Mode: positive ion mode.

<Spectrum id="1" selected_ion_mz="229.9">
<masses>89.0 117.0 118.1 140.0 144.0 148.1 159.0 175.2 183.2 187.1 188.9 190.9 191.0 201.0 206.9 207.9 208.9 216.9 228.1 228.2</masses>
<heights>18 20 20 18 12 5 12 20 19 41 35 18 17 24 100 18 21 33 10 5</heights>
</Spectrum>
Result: Reads as inorganic or metal-containing ion. Estimated probability 0.65. Observed at 4.5 min.

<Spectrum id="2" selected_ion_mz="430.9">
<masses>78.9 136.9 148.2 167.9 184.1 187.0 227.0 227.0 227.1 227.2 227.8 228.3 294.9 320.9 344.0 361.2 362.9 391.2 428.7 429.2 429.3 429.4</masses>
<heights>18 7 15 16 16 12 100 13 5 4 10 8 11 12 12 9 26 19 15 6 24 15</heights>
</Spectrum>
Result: Reads as inorganic or metal-containing ion. A better scan would help confirm this. Estimated probability 0.66. Observed at 8.8 min.

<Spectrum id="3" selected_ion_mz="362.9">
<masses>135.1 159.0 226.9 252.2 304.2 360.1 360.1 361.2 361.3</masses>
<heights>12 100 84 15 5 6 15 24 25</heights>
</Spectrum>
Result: Reads as inorganic or metal-containing ion. A better scan would help confirm this. Estimated probability 0.67. Observed at 8.8 min.

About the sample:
Species: Homo sapiens
Mass spectrometer: maXis
Preparation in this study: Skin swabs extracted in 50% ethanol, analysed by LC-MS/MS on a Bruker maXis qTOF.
Material: facial skin swab
Time: day 1
Project: 3D molecular analysis of skin surface Time Course -man-Face. MS/MS Data
Repository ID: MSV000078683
